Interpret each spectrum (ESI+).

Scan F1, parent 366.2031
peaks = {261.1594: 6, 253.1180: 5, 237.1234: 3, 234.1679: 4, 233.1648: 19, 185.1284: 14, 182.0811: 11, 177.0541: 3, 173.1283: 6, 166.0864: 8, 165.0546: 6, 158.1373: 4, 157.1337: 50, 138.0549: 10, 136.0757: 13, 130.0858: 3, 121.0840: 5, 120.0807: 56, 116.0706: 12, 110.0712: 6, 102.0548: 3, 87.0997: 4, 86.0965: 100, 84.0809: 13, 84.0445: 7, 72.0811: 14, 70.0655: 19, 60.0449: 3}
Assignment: Tentatively Ala-Ile-Tyr, CCC(C)C(NC(=O)C(C)N)C(=O)NC(Cc1ccc(O)cc1)C(=O)O or a related isomer (C18H27N3O5, [M+H]+). Likely class: Polypeptides. RT = 1.9 min.
Chance of each structure for C18H27N3O5 [M+H]+: Ile-Ala-Tyr, CCC(C)C(N)C(=O)NC(C)C(=O)NC(Cc1ccc(O)cc1)C(=O)O: 0.17; Ala-Ile-Tyr, CCC(C)C(NC(=O)C(C)N)C(=O)NC(Cc1ccc(O)cc1)C(=O)O: 0.10; Leu-Ala-Tyr, CC(C)CC(N)C(=O)NC(C)C(=O)NC(Cc1ccc(O)cc1)C(=O)O: 0.06; none of these: 0.67
Fragment ions: 70.0655 = C4H8N+; 72.0811 = C4H10N+; 84.0445 = C4H6NO+; 84.0809 = C5H10N+; 86.0965 = C5H12N+; 110.0712 = C5H8N3+; 116.0706 = C5H10NO2+; 120.0807 = C8H10N+; 136.0757 = C8H10NO+; 138.0549 = C7H8NO2+; 157.1337 = C8H17N2O+; 165.0546 = C9H9O3+; 166.0864 = C9H12NO2+; 173.1283 = C8H17N2O2+ (loss of C10H11NO3); 182.0811 = C9H12NO3+ (loss of C9H16N2O2); 185.1284 = C9H17N2O2+ (loss of C9H11NO3); 233.1648 = C14H21N2O+ (loss of C4H7NO4); 253.1180 = C12H17N2O4+ (loss of C6H11NO); 261.1594 = C15H21N2O2+ (loss of C3H7NO3)

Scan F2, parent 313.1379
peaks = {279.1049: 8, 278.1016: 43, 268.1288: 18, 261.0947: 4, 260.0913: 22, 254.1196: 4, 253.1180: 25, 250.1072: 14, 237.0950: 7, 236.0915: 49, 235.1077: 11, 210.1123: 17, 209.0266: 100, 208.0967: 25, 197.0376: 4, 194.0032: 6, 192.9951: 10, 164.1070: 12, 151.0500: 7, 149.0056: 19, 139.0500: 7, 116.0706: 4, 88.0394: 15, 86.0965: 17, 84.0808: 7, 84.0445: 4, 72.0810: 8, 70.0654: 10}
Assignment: Tentative composition C14H21N2O6+. This scan alone may not settle the call. RT = 1.9 min.
Fragment ions: 70.0654 = C4H8N+; 72.0810 = C4H10N+; 84.0445 = C4H6NO+; 84.0808 = C5H10N+; 86.0965 = C5H12N+; 88.0394 = C3H6NO2+; 116.0706 = C5H10NO2+ (loss of C9H11NO4); 139.0500 = C6H7N2O2+ (loss of C8H14O4); 151.0500 = C7H7N2O2+ (loss of C7H14O4); 164.1070 = C10H14NO+ (loss of C4H7NO5); 208.0967 = C11H14NO3+ (loss of C3H7NO3); 210.1123 = C11H16NO3+ (loss of C3H5NO3); 235.1077 = C12H15N2O3+ (loss of C2H6O3); 236.0915 = C12H14NO4+ (loss of C2H7NO2); 250.1072 = C13H16NO4+ (loss of CH5NO2); 253.1180 = C12H17N2O4+ (loss of C2H4O2); 260.0913 = C14H14NO4+ (loss of 2 H2O + NH3); 278.1016 = C14H16NO5+ (loss of H2O + NH3)

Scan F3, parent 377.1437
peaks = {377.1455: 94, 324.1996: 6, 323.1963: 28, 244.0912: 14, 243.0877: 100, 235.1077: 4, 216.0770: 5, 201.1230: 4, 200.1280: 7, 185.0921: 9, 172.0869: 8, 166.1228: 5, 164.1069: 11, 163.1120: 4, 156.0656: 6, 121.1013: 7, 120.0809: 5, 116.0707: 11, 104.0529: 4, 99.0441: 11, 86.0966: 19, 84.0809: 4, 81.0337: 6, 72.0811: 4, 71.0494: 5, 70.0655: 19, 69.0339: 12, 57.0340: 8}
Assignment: [M+H]+ of C17H20N4O6, probably Riboflavin, Cc1cc2nc3c(=O)[nH]c(=O)nc-3n(CC(O)C(O)C(O)CO)c2cc1C. Likely class: Pteridines and derivatives. RT = 2.0 min.
Chance of each structure for C17H20N4O6 [M+H]+: Riboflavin, Cc1cc2nc3c(=O)[nH]c(=O)nc-3n(CC(O)C(O)C(O)CO)c2cc1C: 0.80; Cc1cc2nc3[nH]c(=O)n(CC(O)C(O)C(O)CO)c(=O)c3nc2cc1C: 0.04; none of these: 0.16
Fragment ions: 57.0340 = C3H5O+; 69.0339 = C4H5O+; 70.0655 = C4H8N+; 71.0494 = C4H7O+; 72.0811 = C4H10N+; 81.0337 = C5H5O+; 84.0809 = C5H10N+; 86.0966 = C5H12N+; 99.0441 = C5H7O2+; 116.0707 = C5H10NO2+; 120.0809 = C8H10N+; 121.1013 = C9H13+; 156.0656 = C7H10NO3+; 163.1120 = C11H15O+; 164.1069 = C10H14NO+; 166.1228 = C10H16NO+; 172.0869 = C10H10N3+; 185.0921 = C8H13N2O3+ (loss of C9H8N2O3); 201.1230 = C9H17N2O3+ (loss of C8H4N2O3); 216.0770 = C11H10N3O2+ (loss of C6H11NO4); 377.1455 = precursor

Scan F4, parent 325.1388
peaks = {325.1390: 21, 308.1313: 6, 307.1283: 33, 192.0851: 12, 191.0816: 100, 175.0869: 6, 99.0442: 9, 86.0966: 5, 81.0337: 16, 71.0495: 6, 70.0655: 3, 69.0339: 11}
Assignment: [M+H]+ of C15H20N2O6, probably Quinoxalinedione + 2Methyl +, Cc1cc2[nH]c(=O)c(=O)n(CC(O)C(O)C(O)CO)c2cc1C. Likely class: Diazanaphthalenes. RT = 2.0 min.
Chance of each structure for C15H20N2O6 [M+H]+: Quinoxalinedione + 2Methyl +, Cc1cc2[nH]c(=O)c(=O)n(CC(O)C(O)C(O)CO)c2cc1C: 0.83; none of these: 0.17
Fragment ions: 69.0339 = C4H5O+; 71.0495 = C4H7O+; 81.0337 = C5H5O+; 86.0966 = C5H12N+; 99.0442 = C5H7O2+; 175.0869 = C10H11N2O+ (loss of C5H10O5); 191.0816 = C10H11N2O2+ (*n1c(=O)c(=O)[nH]c2cc(C)c(C)cc21); 307.1283 = C15H19N2O5+ (loss of H2O); 325.1390 = precursor

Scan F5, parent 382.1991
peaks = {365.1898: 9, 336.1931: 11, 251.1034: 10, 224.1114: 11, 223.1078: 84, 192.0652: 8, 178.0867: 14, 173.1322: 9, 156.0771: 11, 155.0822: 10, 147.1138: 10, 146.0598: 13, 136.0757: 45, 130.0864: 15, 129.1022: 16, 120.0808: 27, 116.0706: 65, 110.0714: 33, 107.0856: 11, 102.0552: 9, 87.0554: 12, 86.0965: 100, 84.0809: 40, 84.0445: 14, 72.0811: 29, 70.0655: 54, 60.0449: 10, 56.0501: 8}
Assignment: Tentatively Leu-Ser-Tyr, CC(C)CC(N)C(=O)NC(CO)C(=O)NC(Cc1ccc(O)cc1)C(=O)O or a related isomer (C18H27N3O6, [M+H]+). RT = 2.0 min.
Fragment ions: 56.0501 = C3H6N+; 60.0449 = C2H6NO+; 70.0655 = C4H8N+; 72.0811 = C4H10N+; 84.0445 = C4H6NO+; 84.0809 = C5H10N+; 86.0965 = C5H12N+; 87.0554 = C3H7N2O+; 102.0552 = C4H8NO2+; 107.0856 = C8H11+; 110.0714 = C5H8N3+; 116.0706 = C5H10NO2+; 120.0808 = C8H10N+; 129.1022 = C6H13N2O+; 130.0864 = C6H12NO2+; 136.0757 = C8H10NO+; 146.0598 = C9H8NO+; 147.1138 = C6H15N2O2+; 155.0822 = C7H11N2O2+; 156.0771 = C6H10N3O2+; 173.1322 = C13H17+; 178.0867 = C10H12NO2+; 192.0652 = C10H10NO3+ (loss of C8H18N2O3); 223.1078 = C11H15N2O3+ (loss of C7H13NO3); 251.1034 = C12H15N2O4+ (loss of C6H13NO2); 336.1931 = C17H26N3O4+ (loss of CH2O2)

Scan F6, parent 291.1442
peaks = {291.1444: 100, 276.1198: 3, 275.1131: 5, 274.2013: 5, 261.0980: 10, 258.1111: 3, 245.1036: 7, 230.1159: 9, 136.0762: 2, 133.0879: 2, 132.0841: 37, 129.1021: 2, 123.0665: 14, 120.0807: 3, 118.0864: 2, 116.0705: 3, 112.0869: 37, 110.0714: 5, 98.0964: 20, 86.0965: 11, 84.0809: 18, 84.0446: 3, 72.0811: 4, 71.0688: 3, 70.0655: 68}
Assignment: Tentative composition C14H19N4O3+. This spectrum alone may not be enough to confirm it. RT = 1.9 min.
Chance of each structure for C14H18N4O3 [M+H]+: N=C(N)NCC(O)CC(=O)NC(=O)C=Cc1ccccc1 (in silico): 0.11; none of these: 0.89
Fragment ions: 70.0655 = C4H8N+; 72.0811 = C4H10N+; 84.0809 = C5H10N+; 86.0965 = C5H12N+; 98.0964 = C6H12N+ (loss of C8H7N3O3); 110.0714 = C5H8N3+ (loss of C9H11NO3); 112.0869 = C5H10N3+ (loss of C9H9NO3); 116.0705 = C5H10NO2+ (loss of C9H9N3O); 120.0807 = C8H10N+ (loss of C6H9N3O3); 123.0665 = C5H7N4+ (loss of C9H12O3); 230.1159 = C12H14N4O+•; 245.1036 = C12H13N4O2+ (loss of C2H6O); 261.0980 = C12H13N4O3+ (loss of C2H6); 275.1131 = C13H15N4O3+ (loss of CH4); 291.1444 = precursor

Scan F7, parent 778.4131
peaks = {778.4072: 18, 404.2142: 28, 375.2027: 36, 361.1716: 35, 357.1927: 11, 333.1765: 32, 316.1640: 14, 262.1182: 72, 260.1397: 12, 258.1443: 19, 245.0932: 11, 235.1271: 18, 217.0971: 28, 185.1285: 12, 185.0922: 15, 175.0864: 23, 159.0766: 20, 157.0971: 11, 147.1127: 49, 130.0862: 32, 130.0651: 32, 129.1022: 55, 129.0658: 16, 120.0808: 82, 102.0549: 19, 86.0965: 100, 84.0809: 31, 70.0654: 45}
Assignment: C35H56N9O11+; most likely C35H55N9O11 as [M+H]+. No structure assigned. RT = 1.9 min.
Fragment ions: 70.0654 = C4H8N+; 84.0809 = C5H10N+; 86.0965 = C5H12N+; 102.0549 = C4H8NO2+; 120.0808 = C8H10N+; 129.0658 = C5H9N2O2+; 129.1022 = C6H13N2O+; 130.0651 = C9H8N+; 130.0862 = C6H12NO2+; 147.1127 = C6H15N2O2+; 157.0971 = C7H13N2O2+; 159.0766 = C6H11N2O3+; 175.0864 = C10H11N2O+; 185.0922 = C8H13N2O3+; 185.1285 = C9H17N2O2+; 217.0971 = C12H13N2O2+; 245.0932 = C13H13N2O3+; 258.1443 = C11H20N3O4+; 260.1397 = C14H18N3O2+; 262.1182 = C13H16N3O3+; 778.4072 = precursor

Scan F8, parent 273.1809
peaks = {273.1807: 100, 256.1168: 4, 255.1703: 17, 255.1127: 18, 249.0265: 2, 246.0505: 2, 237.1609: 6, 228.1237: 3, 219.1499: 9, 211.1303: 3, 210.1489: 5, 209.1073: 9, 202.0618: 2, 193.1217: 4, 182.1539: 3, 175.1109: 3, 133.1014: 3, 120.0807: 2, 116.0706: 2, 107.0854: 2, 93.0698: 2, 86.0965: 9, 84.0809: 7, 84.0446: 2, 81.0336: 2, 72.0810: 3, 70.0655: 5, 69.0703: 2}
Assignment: Tentative composition C13H25N2O4+. This scan alone may not settle the call. RT = 2.0 min.
Fragment ions: 69.0703 = C5H9+; 70.0655 = C4H8N+; 72.0810 = C4H10N+; 81.0336 = C5H5O+ (loss of C8H20N2O3); 84.0446 = C4H6NO+ (loss of C9H19NO3); 84.0809 = C5H10N+ (loss of C8H15NO4); 86.0965 = C5H12N+ (loss of C8H13NO4); 93.0698 = C7H9+ (loss of C6H16N2O4); 107.0854 = C8H11+ (loss of C5H14N2O4); 116.0706 = C5H10NO2+ (loss of C8H15NO2); 120.0807 = C8H10N+ (loss of C5H15NO4); 133.1014 = C10H13+ (loss of C3H12N2O4); 175.1109 = C12H15O+ (loss of CH10N2O3); 182.1539 = C11H20NO+ (loss of C2H5NO3); 193.1217 = C12H17O2+ (loss of CH8N2O2); 210.1489 = C12H20NO2+ (loss of CH5NO2); 219.1499 = C13H19N2O+ (loss of 3 H2O); 228.1237 = C11H18NO4+ (loss of C2H7N); 237.1609 = C13H21N2O2+ (loss of 2 H2O); 255.1703 = C13H23N2O3+ (loss of H2O); 273.1807 = precursor

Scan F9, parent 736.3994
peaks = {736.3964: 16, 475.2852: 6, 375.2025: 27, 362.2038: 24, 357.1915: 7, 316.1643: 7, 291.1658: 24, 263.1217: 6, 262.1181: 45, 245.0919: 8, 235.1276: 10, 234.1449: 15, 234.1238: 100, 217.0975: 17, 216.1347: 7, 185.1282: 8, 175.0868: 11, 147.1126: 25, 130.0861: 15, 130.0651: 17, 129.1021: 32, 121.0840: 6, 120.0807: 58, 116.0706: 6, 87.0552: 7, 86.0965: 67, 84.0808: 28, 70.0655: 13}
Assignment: C33H54N9O10+; most likely C33H53N9O10 as [M+H]+. No structure assigned. Likely class: Polypeptides. RT = 1.9 min.
Chance of each structure for C33H53N9O10 [M+H]+: CC(C)CC(NC(=O)C(Cc1ccccc1)NC(=O)C(N)CC(N)=O)C(=O)NC(C)C(=O)NCC(=O)NC(CO)C(=O)NC(CCCCN)C(=O)O (in silico): 0.16; none of these: 0.84
Fragment ions: 70.0655 = C4H8N+; 84.0808 = C5H10N+; 86.0965 = C5H12N+; 87.0552 = C3H7N2O+; 116.0706 = C5H10NO2+; 120.0807 = C8H10N+; 129.1021 = C6H13N2O+; 130.0651 = C9H8N+; 130.0861 = C6H12NO2+; 147.1126 = C6H15N2O2+; 175.0868 = C10H11N2O+; 185.1282 = C9H17N2O2+; 216.1347 = C9H18N3O3+; 217.0975 = C12H13N2O2+; 234.1238 = C12H16N3O2+; 234.1449 = C9H20N3O4+; 245.0919 = C13H13N2O3+; 262.1181 = C13H16N3O3+; 291.1658 = C11H23N4O5+; 736.3964 = precursor

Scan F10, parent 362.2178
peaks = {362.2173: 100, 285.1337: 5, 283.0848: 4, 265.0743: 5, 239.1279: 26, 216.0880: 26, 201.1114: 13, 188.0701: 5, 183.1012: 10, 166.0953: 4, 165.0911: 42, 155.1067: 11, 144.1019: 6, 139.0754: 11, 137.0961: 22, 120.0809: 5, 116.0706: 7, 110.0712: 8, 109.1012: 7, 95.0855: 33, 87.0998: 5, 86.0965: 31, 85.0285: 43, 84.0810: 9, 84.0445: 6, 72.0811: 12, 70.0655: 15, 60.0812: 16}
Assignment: Probably CAR 10:1;O3, C17H31NO7, as [M+H]+. RT = 1.8 min.
Fragment ions: 60.0812 = C3H10N+; 70.0655 = C4H8N+; 72.0811 = C4H10N+; 84.0445 = C4H6NO+; 84.0810 = C5H10N+; 85.0285 = C4H5O2+; 86.0965 = C5H12N+; 95.0855 = C7H11+; 109.1012 = C8H13+; 116.0706 = C5H10NO2+; 120.0809 = C8H10N+; 137.0961 = C9H13O+; 139.0754 = C8H11O2+; 144.1019 = C7H14NO2+; 155.1067 = C9H15O2+; 165.0911 = C10H13O2+ (loss of C7H19NO5); 183.1012 = C10H15O3+ (loss of C7H17NO4); 188.0701 = C11H10NO2+ (loss of C6H22O5); 201.1114 = C10H17O4+ (loss of C7H15NO3); 285.1337 = C14H21O6+ (loss of C3H11NO); 362.2173 = precursor

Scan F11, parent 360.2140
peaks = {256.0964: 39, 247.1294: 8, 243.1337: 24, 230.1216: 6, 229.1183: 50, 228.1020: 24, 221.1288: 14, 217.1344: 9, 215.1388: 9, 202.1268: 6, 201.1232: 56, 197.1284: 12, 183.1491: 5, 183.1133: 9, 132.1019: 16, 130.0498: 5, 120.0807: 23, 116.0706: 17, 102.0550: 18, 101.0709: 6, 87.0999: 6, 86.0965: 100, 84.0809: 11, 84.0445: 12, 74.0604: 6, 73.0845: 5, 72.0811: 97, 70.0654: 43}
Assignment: C16H30N3O6+; most likely C16H29N3O6 as [M+H]+. No structure assigned. This scan alone may not settle the call. RT = 2.0 min.
Fragment ions: 70.0654 = C4H8N+; 72.0811 = C4H10N+; 74.0604 = C3H8NO+; 84.0445 = C4H6NO+; 84.0809 = C5H10N+; 86.0965 = C5H12N+; 101.0709 = C4H9N2O+; 102.0550 = C4H8NO2+; 116.0706 = C5H10NO2+; 120.0807 = C8H10N+; 130.0498 = C5H8NO3+; 132.1019 = C6H14NO2+; 183.1133 = C9H15N2O2+ (loss of C7H15NO4); 183.1491 = C10H19N2O+ (loss of C6H11NO5); 197.1284 = C10H17N2O2+ (loss of C6H13NO4); 201.1232 = C9H17N2O3+ (loss of C7H13NO3); 215.1388 = C10H19N2O3+ (loss of C6H11NO3); 217.1344 = C13H17N2O+ (loss of C3H13NO5); 228.1020 = C14H14NO2+ (loss of C2H16N2O4); 229.1183 = C10H17N2O4+ (loss of C6H13NO2); 243.1337 = C11H19N2O4+ (loss of C5H11NO2); 247.1294 = C10H19N2O5+ (loss of C6H11NO)

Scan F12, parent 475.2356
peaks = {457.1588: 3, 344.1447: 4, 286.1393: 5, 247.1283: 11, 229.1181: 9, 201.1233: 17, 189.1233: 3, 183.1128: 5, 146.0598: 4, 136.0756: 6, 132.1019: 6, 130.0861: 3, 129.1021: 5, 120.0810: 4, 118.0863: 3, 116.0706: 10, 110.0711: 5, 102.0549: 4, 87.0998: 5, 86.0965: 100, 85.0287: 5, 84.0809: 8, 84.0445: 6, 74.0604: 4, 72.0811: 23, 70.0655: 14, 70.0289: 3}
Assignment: Fragments with one fitting formula: 116.0706 C5H10NO2+, 86.0965 C5H12N+, 84.0809 C5H10N+, 84.0445 C4H6NO+, 72.0811 C4H10N+, 70.0655 C4H8N+. Possible markers: 86.0965 (leucine or isoleucine immonium). RT = 2.0 min

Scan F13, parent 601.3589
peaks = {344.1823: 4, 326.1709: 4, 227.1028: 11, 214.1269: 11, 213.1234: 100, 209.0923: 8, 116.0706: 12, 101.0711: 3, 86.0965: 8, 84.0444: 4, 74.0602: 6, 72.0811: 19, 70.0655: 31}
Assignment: Tentative composition C27H49N6O9+. RT = 1.8 min.
Fragment ions: 70.0655 = C4H8N+; 72.0811 = C4H10N+; 74.0602 = C3H8NO+; 86.0965 = C5H12N+; 116.0706 = C5H10NO2+; 209.0923 = C10H13N2O3+; 213.1234 = C10H17N2O3+; 326.1709 = C15H24N3O5+

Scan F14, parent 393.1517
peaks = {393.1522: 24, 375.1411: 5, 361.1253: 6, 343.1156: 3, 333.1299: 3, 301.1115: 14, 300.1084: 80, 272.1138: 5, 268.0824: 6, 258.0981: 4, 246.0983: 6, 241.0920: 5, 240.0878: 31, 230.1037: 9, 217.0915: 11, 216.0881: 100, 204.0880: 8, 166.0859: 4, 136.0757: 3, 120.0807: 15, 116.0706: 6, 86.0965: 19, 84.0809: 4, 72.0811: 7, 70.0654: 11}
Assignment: [M+H]+ of C16H20N6O6; best candidate, uncertain: COC(=O)NC(C(=O)OC)C(O)Cc1c(C)nc2n(C)c3nc[nH]c3c(=O)n12. Likely class: Carboxylic acids and derivatives. RT = 2.0 min.
Chance of each structure for C16H20N6O6 [M+H]+: COC(=O)NC(C(=O)OC)C(O)Cc1c(C)nc2n(C)c3nc[nH]c3c(=O)n12: 0.64; COC(=O)NC(CC(O)c1c(C)nc2n(C)c3nc[nH]c3c(=O)n12)C(=O)OC (in silico): 0.03; none of these: 0.33
Fragment ions: 70.0654 = C4H8N+; 72.0811 = C4H10N+; 86.0965 = C5H12N+; 116.0706 = C5H10NO2+; 120.0807 = C8H10N+; 204.0880 = C9H10N5O+ (loss of C7H11NO5); 216.0881 = C10H10N5O+ (loss of C6H11NO5); 230.1037 = C11H12N5O+ (loss of C5H9NO5); 300.1084 = C14H14N5O3+ (loss of C2H7NO3); 361.1253 = C15H17N6O5+ (loss of CH4O); 375.1411 = C16H19N6O5+ (loss of H2O); 393.1522 = precursor

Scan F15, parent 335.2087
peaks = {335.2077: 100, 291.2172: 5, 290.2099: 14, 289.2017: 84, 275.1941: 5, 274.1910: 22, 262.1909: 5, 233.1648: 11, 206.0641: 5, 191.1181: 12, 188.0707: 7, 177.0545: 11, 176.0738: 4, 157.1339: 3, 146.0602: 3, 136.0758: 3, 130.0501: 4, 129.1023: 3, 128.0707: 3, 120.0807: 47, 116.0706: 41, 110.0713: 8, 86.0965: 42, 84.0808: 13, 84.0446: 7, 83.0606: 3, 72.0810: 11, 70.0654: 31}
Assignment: Tentative composition C17H27N4O3+. This scan alone may not settle the call. RT = 1.9 min.
Fragment ions: 70.0654 = C4H8N+; 72.0810 = C4H10N+; 83.0606 = C4H7N2+; 84.0446 = C4H6NO+; 84.0808 = C5H10N+; 86.0965 = C5H12N+; 110.0713 = C5H8N3+; 116.0706 = C5H10NO2+; 120.0807 = C8H10N+; 128.0707 = C6H10NO2+; 129.1023 = C6H13N2O+; 130.0501 = C5H8NO3+; 146.0602 = C9H8NO+ (loss of C8H19N3O2); 177.0545 = C10H9O3+ (loss of C7H18N4); 188.0707 = C11H10NO2+ (loss of C6H17N3O); 191.1181 = C11H15N2O+ (loss of C6H12N2O2); 233.1648 = C14H21N2O+ (loss of C3H6N2O2); 262.1909 = C15H24N3O+ (loss of C2H3NO2); 274.1910 = C16H24N3O+ (loss of CH3NO2); 289.2017 = C16H25N4O+ (loss of CH2O2); 290.2099 = C16H26N4O+•; 291.2172 = C16H27N4O+ (loss of CO2); 335.2077 = precursor

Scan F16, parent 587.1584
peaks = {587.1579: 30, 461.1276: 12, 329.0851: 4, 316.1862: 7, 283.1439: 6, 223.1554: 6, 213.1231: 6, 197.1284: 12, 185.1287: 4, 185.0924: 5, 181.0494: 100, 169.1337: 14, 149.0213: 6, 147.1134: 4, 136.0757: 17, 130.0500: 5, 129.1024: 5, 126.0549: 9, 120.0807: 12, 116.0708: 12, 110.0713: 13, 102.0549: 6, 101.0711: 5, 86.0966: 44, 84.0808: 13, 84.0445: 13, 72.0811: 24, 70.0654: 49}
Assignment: Fragments with one fitting formula: 129.1024 C6H13N2O+, 120.0807 C8H10N+, 116.0708 C5H10NO2+, 110.0713 C5H8N3+, 102.0549 C4H8NO2+, 86.0966 C5H12N+, 84.0808 C5H10N+, 84.0445 C4H6NO+, 72.0811 C4H10N+, 70.0654 C4H8N+. Possible markers: 86.0966 (leucine or isoleucine immonium), 70.0654 (proline immonium). RT = 1.9 min

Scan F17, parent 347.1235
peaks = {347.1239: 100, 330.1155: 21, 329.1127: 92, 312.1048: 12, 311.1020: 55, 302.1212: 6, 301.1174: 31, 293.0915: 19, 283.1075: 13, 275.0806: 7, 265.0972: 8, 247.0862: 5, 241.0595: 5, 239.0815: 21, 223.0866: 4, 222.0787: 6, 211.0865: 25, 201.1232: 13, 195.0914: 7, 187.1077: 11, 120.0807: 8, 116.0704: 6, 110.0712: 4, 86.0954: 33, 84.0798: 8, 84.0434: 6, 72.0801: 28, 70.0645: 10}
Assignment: Tentative composition C17H19N2O6+. RT = 1.8 min.
Chance of each structure for C17H18N2O6 [M+H]+: O=C(O)c1cc2c([nH]c3ccccc32)c(C(O)CC(O)C(O)CO)n1 (in silico): 0.11; none of these: 0.89
Fragment ions: 70.0645 = C4H8N+; 72.0801 = C4H10N+; 84.0434 = C4H6NO+; 84.0798 = C5H10N+; 116.0704 = C5H10NO2+; 120.0807 = C8H10N+; 195.0914 = C13H11N2+ (loss of C4H8O6); 211.0865 = C13H11N2O+ (loss of C4H8O5); 223.0866 = C14H11N2O+ (loss of C3H8O5); 239.0815 = C14H11N2O2+ (loss of C3H8O4); 241.0595 = C13H9N2O3+ (loss of C4H10O3); 247.0862 = C16H11N2O+ (loss of CH8O5); 265.0972 = C16H13N2O2+ (loss of CH6O4); 275.0806 = C17H11N2O2+ (loss of H8O4); 283.1075 = C16H15N2O3+ (loss of CH2O2 + H2O); 293.0915 = C17H13N2O3+ (loss of 3 H2O); 301.1174 = C16H17N2O4+ (loss of CH2O2); 311.1020 = C17H15N2O4+ (loss of 2 H2O); 329.1127 = C17H17N2O5+ (loss of H2O); 347.1239 = precursor

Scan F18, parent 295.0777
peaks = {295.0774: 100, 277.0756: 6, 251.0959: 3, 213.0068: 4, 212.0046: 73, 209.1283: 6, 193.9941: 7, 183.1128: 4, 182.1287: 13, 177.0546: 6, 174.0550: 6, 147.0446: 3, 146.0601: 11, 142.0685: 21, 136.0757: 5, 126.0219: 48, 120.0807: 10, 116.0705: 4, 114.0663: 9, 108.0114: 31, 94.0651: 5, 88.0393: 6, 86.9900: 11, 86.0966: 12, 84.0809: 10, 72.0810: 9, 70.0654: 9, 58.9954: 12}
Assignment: C10H19N2O4S2+; most likely C10H18N2O4S2 as [M+H]+. No structure assigned. Likely class: Carboxylic acids and derivatives. RT = 2.0 min.
Chance of each structure for C10H18N2O4S2 [M+H]+: CCC(C)C1=NC(C(=O)NCCS(=O)(=O)O)CS1: 0.48; none of these: 0.52
Fragment ions: 58.9954 = C2H3S+; 70.0654 = C4H8N+; 72.0810 = C4H10N+; 84.0809 = C5H10N+; 86.0966 = C5H12N+; 86.9900 = C3H3OS+; 88.0393 = C3H6NO2+; 94.0651 = C6H8N+; 108.0114 = C2H6NO2S+ (loss of C8H13NO2S); 116.0705 = C5H10NO2+ (loss of C5H9NO2S2); 120.0807 = C8H10N+ (loss of C2H9NO4S2); 126.0219 = C2H8NO3S+ (loss of C8H11NOS); 136.0757 = C8H10NO+ (loss of C2H9NO3S2); 142.0685 = C7H12NS+ (loss of C3H7NO4S); 146.0601 = C9H8NO+ (loss of CH11NO3S2); 147.0446 = C9H7O2+ (loss of CH12N2O2S2); 183.1128 = C9H15N2O2+ (loss of CH4O2S2); 193.9941 = C5H8NO3S2+ (loss of C5H11NO); 212.0046 = C5H10NO4S2+ (loss of C5H9N); 295.0774 = precursor

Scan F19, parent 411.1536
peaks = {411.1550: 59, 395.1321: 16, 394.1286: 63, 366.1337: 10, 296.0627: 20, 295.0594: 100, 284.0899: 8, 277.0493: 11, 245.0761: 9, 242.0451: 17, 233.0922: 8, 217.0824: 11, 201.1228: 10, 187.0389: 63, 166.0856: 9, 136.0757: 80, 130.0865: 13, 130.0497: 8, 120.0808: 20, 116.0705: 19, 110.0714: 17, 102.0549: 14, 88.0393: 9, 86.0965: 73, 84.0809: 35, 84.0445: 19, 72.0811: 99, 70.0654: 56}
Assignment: Losses from the precursor: NH3 to 394.1286, CH3NO to 366.1337. Fragments with one fitting formula: 130.0865 C6H12NO2+, 130.0497 C5H8NO3+, 120.0808 C8H10N+, 116.0705 C5H10NO2+, 102.0549 C4H8NO2+, 88.0393 C3H6NO2+, 86.0965 C5H12N+, 84.0809 C5H10N+, 84.0445 C4H6NO+, 72.0811 C4H10N+, 70.0654 C4H8N+. Possible markers: 120.0808 (phenylalanine immonium), 86.0965 (leucine or isoleucine immonium), 84.0809 (lysine or pipecolate immonium). Formula candidates: C22H23N2O6+, score 0.50; C14H27N4O8S+, score 0.38. RT = 1.8 min

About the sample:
Source: Mus musculus
Mass spectrometer: Q Exactive
Study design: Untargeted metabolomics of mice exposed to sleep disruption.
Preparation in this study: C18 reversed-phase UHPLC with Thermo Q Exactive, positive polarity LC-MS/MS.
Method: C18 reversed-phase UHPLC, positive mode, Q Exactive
Strain: C57BL/6N
Treatment: sleep disruption (group not specified)
Dataset: ONR MouseStudy
